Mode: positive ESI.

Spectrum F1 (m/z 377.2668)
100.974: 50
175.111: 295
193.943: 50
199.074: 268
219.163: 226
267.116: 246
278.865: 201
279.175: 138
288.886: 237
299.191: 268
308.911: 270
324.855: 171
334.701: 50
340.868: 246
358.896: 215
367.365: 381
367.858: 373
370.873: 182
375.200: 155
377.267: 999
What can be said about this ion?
Best ion formula, uncertain: C21H38NaO4+. This ion alone may not settle the call. Some main peaks are unassigned, so the spectrum may be mixed. It comes off at 6.9 min.

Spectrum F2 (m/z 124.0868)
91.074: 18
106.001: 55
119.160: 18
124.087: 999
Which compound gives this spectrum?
Best ion formula, uncertain: C6H10N3+. It comes off at 7.5 min.

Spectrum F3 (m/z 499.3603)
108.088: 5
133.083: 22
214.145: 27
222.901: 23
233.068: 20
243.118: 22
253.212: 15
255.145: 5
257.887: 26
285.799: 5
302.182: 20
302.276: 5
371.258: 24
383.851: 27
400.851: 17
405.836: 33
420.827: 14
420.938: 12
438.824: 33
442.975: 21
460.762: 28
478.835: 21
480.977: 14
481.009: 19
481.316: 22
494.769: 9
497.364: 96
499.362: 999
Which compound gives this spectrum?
The ion is C26H52NaO7+. This ion alone may not settle the call. It comes off at 7.6 min.

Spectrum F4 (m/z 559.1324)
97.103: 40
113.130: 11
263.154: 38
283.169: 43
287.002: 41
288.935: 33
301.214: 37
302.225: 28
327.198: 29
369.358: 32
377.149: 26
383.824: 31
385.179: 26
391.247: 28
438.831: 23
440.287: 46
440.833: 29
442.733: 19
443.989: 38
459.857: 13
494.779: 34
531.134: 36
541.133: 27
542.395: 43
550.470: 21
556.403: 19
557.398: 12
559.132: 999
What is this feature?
Mass differences fit CO to 531.134. Formula: undetermined. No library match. It comes off at 7.6 min.

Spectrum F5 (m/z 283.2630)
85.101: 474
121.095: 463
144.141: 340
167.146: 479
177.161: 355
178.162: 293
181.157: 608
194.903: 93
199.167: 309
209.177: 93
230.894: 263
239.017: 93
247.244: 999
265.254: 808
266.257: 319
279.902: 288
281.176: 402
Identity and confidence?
The ion is C18H35O2+. It comes off at 7.8 min.

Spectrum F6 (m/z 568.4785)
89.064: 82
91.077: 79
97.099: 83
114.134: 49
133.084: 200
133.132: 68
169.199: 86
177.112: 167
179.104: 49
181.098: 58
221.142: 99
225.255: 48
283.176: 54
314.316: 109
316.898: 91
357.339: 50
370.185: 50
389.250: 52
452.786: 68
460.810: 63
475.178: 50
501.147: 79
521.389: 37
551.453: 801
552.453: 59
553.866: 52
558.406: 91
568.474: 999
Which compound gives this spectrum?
[M+NH4]+ of C30H62O8; a weak lead is CCCCCCCCCCCCCCCCOCCOCCOCCOCCOCCOCCOCCO or something close to it. Likely class: Organooxygen compounds. This scan alone may not settle the call. (p = 0.61). It comes off at 7.9 min.
Structure candidates for C30H62O8 [M+NH4]+, most likely first: CCCCCCCCCCCCCCCCOCCOCCOCCOCCOCCOCCOCCO (0.61); something else (0.39)
Peaks: 568.474 C30H66NO8+ precursor; 551.453 C30H63O8+; 283.176 C12H27O7+; 91.077 C4H11O2+

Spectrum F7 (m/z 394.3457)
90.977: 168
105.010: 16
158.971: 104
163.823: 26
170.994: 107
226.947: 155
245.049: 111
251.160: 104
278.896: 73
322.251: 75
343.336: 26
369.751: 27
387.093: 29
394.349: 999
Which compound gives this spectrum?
Best ion formula, uncertain: C28H44N+. This scan alone may not settle the call. It comes off at 9.0 min.

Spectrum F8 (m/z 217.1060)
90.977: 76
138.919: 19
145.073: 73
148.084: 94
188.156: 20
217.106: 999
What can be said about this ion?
Reads as inorganic or metal-containing ion. This scan alone may not settle the call. (p = 0.77). It comes off at 9.0 min.

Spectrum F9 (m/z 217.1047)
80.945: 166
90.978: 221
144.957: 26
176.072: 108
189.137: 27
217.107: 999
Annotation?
Reads as inorganic or metal-containing ion. This scan alone may not settle the call. (p = 0.78). It comes off at 9.6 min.

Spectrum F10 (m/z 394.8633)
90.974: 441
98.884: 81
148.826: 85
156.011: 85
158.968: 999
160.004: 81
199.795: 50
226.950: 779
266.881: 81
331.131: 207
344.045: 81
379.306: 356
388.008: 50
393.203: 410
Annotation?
Reads as inorganic or metal-containing ion. (p = 0.80). It comes off at 9.7 min.

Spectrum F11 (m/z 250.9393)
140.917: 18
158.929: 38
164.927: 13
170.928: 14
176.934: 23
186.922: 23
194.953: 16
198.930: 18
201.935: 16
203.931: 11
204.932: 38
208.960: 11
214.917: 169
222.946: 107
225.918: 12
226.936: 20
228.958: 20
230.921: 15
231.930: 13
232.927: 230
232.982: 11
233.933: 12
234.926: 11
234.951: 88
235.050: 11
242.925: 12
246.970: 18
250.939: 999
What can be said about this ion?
Reads as inorganic or metal-containing ion. (p = 0.80). It comes off at 10.0 min.

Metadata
Organism or sample type: Homo sapiens
MS platform: maXis
Study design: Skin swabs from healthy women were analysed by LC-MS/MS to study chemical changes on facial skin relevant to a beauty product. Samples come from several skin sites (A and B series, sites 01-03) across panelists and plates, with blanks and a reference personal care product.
Sample: extract: ethanol-water 1:1; method: C18 reverse phase, ESI positive, maXis; clinical group: healthy; material: facial skin swab
Data set: Shiseido skin samples
MassIVE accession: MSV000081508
